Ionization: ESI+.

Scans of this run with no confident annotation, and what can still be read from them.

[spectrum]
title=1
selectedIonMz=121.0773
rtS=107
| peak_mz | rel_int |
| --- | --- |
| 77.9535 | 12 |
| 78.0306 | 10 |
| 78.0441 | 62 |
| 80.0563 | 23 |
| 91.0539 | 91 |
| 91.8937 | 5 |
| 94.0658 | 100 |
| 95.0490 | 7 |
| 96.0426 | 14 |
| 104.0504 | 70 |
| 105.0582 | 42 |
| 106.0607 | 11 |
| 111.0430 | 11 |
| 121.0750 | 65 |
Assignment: Precursor loses NH3 to 104.0504, HCN to 94.0658. Ion formula C7H9N2+; adduct and structure open.

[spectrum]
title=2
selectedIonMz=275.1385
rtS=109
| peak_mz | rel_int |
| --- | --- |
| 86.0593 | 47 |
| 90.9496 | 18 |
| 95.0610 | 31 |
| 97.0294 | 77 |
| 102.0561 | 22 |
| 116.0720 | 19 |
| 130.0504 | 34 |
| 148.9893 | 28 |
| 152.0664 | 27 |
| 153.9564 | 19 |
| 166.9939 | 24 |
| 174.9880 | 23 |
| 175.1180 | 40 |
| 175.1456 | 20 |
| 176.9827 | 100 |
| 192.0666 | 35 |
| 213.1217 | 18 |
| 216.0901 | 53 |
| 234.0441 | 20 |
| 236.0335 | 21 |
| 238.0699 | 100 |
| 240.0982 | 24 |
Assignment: Precursor loses H2O + NH3 to 240.0982. Small ions: 116.0720 C5H10NO2+, 102.0561 C4H8NO2+, 95.0610 C5H7N2+, 86.0593 C4H8NO+. No confident formula. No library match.

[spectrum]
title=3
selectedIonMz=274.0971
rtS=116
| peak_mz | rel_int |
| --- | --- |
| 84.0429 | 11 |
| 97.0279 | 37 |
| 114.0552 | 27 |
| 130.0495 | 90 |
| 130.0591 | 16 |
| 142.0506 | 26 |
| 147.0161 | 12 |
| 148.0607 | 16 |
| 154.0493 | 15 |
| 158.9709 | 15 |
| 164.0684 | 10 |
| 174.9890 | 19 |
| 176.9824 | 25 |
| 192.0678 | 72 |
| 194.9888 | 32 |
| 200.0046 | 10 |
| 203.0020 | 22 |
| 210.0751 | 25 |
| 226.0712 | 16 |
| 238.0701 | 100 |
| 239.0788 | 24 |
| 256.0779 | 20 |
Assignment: Precursor loses C5H8O4 to 142.0506. Tentative formulas, best first: C11H16NO7+, score 0.12. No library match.

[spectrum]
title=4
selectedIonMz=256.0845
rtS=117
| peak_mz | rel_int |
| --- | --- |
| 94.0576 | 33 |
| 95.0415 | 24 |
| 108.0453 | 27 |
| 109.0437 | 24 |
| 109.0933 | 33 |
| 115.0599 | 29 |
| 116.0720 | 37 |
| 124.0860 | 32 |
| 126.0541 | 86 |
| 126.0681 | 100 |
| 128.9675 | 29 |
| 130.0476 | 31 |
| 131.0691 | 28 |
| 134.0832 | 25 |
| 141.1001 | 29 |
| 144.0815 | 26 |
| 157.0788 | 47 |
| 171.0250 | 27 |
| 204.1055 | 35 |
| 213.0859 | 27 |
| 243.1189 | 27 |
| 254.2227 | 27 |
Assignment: Small ions: 116.0720 C5H10NO2+. No confident formula. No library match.

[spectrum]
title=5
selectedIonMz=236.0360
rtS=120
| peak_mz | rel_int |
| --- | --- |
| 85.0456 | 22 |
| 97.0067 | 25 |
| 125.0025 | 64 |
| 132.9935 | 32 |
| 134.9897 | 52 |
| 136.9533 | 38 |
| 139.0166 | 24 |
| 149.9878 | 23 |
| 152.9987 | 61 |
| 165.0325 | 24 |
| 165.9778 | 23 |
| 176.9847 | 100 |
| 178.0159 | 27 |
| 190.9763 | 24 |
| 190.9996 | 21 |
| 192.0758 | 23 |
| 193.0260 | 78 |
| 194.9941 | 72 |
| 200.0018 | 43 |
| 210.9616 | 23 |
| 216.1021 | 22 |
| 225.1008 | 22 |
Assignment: Precursor loses C2H7N to 190.9763. Tentative formulas, best first: C6H10N3O5S+, score 0.10. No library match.

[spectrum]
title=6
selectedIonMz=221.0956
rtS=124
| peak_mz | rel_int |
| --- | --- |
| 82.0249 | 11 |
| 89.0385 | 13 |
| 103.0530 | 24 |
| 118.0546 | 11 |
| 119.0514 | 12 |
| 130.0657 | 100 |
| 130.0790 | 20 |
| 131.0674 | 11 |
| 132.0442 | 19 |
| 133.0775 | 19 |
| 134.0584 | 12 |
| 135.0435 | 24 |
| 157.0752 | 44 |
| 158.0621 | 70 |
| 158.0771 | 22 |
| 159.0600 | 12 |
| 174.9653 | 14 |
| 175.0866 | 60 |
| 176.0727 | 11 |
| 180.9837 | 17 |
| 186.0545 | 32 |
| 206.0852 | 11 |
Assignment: Precursor loses CH3NO to 176.0727, CH2O2 to 175.0866. Likely formula C11H12N2O3 ([M+H]+, ion C11H13N2O3+). This scan alone may not settle the call. (p = 0.76).
Possible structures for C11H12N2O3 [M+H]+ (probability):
- 0.15 2-hydroxy-tryptophan, NC(Cc1c(O)[nH]c2ccccc12)C(=O)O
- 0.06 Oxindolylalanine, NC(CC1C(=O)Nc2ccccc21)C(=O)O
- 0.79 none of these

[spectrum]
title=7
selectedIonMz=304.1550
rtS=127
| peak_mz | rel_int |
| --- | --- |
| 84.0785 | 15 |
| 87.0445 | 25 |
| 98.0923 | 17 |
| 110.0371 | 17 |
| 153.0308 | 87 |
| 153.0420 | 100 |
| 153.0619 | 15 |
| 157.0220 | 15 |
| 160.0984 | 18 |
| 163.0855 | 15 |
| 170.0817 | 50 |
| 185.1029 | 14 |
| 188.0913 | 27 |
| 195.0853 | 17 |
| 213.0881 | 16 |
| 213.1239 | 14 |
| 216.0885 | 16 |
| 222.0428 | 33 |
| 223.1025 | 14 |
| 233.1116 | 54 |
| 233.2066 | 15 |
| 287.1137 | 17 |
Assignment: Precursor loses C3H9NO2 to 213.0881. Small ions: 87.0445 C4H7O2+. No confident formula. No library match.

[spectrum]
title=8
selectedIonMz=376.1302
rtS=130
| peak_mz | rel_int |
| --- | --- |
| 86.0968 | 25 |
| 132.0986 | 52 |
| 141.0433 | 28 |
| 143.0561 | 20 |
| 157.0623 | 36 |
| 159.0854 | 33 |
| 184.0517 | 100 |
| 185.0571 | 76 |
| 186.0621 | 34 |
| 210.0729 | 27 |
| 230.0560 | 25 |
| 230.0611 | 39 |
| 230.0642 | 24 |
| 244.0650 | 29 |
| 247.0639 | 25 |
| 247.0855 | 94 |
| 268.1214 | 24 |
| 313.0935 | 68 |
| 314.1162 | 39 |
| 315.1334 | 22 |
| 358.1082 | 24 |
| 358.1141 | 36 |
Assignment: Precursor loses H2O to 358.1141, C5H7NO3 to 247.0855. Small ions: 86.0968 C5H12N+. Possible markers: 86.0968 (leucine or isoleucine immonium). No confident formula. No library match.

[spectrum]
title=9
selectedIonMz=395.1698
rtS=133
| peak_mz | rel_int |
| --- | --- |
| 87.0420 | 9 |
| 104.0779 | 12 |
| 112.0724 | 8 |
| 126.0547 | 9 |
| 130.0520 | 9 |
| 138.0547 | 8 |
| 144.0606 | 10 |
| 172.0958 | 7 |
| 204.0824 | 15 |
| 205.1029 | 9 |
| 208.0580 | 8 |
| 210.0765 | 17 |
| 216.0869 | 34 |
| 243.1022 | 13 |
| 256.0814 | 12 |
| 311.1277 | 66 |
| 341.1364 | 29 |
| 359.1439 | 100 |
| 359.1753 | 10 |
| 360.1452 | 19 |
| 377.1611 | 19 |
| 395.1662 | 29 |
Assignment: Precursor loses 2 H2O to 359.1439, 3 H2O to 341.1364. No confident formula. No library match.

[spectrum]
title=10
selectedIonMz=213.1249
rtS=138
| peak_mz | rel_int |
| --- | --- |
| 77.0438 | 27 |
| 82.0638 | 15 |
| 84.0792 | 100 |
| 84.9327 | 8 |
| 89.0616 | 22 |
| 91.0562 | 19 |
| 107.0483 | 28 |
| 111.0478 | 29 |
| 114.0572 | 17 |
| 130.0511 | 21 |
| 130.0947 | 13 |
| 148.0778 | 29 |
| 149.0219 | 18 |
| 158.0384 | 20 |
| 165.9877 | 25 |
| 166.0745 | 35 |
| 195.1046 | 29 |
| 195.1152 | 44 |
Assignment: Precursor loses C5H7NO3 to 84.0792. Small ions: 89.0616 C4H9O2+. Possible markers: 89.0616 (polyethylene glycol unit). Tentative formulas, best first: C10H17N2O3+, score 0.73. The first would be C10H16N2O3 as [M+H]+. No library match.

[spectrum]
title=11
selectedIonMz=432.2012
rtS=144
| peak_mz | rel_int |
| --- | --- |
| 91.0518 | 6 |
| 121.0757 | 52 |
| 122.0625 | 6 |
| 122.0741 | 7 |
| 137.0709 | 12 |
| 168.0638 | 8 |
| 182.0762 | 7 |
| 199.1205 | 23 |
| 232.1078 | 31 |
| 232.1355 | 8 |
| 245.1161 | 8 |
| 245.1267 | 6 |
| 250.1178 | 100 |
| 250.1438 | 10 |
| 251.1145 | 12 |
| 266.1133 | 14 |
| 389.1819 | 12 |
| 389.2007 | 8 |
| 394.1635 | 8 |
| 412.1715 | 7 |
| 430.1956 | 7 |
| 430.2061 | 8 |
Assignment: Tentative formulas, best first: C18H30N3O9+, score 0.12. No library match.

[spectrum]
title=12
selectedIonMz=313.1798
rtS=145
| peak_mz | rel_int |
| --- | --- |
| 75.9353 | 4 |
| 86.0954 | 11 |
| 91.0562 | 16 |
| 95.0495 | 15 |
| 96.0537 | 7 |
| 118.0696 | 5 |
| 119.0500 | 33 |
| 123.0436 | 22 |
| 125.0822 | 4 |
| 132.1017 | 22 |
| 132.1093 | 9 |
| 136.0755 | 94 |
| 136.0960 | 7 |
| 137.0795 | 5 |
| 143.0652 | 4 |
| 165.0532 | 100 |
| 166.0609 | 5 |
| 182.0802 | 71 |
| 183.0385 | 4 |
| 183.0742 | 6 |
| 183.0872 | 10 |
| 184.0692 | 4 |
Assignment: Small ions: 136.0960 C5H14NO3+, 86.0954 C5H12N+. Tentative formulas, best first: C15H25N2O5+, score 0.11. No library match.

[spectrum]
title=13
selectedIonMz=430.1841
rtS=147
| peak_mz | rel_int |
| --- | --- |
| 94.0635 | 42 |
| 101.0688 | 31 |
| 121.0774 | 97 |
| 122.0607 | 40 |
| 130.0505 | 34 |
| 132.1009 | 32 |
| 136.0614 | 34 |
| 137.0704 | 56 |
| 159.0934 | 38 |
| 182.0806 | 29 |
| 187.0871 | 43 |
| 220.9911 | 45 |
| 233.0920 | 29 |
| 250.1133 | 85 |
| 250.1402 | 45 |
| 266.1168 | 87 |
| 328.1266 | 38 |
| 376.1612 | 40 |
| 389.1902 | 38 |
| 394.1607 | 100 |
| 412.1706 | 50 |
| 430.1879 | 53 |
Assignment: Precursor loses H2O to 412.1706, 2 H2O to 394.1607. Tentative formulas, best first: C22H28N3O4S+, score 0.50; C18H28N3O9+, score 0.23. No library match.

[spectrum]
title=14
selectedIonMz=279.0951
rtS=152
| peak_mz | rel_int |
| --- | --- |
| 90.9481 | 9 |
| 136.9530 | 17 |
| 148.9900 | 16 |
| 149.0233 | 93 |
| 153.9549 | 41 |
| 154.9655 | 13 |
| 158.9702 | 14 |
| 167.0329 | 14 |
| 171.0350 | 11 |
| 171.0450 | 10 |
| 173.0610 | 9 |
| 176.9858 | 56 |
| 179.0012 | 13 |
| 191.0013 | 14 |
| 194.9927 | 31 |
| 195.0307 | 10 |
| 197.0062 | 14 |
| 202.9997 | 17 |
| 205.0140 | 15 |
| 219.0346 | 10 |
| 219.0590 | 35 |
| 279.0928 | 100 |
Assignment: Best ion formula, uncertain: C18H16OP+. This spectrum alone may not be enough to confirm it. Some main peaks are unassigned, so the spectrum may be mixed.

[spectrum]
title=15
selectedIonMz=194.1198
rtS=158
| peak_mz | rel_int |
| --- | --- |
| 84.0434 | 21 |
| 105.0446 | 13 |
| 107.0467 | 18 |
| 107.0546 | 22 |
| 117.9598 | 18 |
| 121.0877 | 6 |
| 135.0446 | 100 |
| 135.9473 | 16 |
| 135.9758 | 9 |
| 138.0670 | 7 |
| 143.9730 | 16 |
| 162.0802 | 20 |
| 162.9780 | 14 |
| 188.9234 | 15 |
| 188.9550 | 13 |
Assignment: Precursor loses C3H9N to 135.0446. Likely formula C11H15NO2 ([M+H]+, ion C11H16NO2+). Some main peaks are unassigned, so the spectrum may be mixed.

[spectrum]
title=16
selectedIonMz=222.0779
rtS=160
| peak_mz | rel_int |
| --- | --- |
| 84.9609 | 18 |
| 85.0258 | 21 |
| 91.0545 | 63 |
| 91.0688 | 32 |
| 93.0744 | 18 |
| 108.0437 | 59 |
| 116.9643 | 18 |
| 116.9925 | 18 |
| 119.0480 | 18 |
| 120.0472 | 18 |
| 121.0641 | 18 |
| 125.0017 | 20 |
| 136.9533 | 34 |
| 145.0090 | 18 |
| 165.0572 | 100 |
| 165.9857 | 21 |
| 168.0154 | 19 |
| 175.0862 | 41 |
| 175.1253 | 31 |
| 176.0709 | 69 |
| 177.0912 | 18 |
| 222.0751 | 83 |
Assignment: Precursor loses CH2O2 to 176.0709. Best ion formula, uncertain: C11H12NO4+. Some main peaks are unassigned, so the spectrum may be mixed.

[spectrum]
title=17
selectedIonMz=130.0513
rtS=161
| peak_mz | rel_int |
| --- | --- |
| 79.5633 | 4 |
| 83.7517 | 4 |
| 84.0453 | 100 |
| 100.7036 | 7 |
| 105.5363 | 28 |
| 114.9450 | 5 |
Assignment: Precursor loses CH2O2 to 84.0453. Ion formula C5H8NO3+; adduct and structure open. Possibly formed in the source. (p = 1.00)

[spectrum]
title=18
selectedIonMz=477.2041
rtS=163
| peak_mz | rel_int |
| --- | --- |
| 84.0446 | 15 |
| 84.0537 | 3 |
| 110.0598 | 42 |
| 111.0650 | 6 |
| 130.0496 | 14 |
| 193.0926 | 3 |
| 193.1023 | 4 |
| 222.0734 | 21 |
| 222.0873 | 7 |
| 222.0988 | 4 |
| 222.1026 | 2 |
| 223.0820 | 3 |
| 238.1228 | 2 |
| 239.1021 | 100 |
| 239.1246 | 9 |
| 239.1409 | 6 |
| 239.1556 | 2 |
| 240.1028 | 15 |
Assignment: Best ion formula, uncertain: C22H29N4O8+. This ion alone may not settle the call. (p = 0.70)

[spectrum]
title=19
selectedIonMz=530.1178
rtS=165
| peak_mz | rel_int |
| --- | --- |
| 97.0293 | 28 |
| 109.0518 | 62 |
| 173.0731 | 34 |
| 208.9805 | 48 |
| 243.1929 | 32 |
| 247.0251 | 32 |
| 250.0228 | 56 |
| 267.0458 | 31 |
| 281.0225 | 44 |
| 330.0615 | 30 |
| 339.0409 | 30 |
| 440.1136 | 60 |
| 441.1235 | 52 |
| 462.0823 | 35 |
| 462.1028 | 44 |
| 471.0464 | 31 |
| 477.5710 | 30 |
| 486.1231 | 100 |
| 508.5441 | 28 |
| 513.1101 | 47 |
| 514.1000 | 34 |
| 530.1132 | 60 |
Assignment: Precursor loses CO2 to 486.1231. No confident formula. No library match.

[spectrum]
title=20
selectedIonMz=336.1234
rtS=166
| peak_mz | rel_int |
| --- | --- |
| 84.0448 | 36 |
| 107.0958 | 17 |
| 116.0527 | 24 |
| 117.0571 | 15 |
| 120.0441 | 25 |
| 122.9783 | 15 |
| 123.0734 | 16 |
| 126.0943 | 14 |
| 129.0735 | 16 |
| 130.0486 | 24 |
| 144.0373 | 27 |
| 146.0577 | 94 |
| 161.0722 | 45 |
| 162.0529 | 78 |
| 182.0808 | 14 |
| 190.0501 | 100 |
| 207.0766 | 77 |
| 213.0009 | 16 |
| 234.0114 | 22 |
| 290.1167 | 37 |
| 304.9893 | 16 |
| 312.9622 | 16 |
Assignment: Precursor loses CH2O2 to 290.1167, C5H7NO3 to 207.0766. Best ion formula, uncertain: C15H18N3O6+. (p = 0.59)

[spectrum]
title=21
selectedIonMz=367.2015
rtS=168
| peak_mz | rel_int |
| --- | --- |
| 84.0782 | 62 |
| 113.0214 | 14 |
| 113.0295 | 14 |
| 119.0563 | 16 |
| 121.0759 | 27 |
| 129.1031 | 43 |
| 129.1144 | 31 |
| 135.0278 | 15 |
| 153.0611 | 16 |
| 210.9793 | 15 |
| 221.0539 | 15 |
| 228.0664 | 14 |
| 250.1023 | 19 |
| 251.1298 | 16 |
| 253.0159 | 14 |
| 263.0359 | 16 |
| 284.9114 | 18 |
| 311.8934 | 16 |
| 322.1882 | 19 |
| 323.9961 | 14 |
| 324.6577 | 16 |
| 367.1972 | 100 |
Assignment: No confident formula. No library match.

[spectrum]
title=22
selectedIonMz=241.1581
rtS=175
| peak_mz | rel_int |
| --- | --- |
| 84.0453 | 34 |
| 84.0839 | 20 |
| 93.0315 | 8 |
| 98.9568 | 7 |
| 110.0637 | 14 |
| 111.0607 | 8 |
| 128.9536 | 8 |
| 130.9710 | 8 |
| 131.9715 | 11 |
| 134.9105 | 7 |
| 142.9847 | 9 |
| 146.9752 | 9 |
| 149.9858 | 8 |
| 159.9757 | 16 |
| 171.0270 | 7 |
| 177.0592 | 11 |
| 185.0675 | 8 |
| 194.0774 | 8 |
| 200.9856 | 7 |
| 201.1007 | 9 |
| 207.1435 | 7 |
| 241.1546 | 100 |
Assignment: Best ion formula, uncertain: C12H21N2O3+. This ion alone may not settle the call.
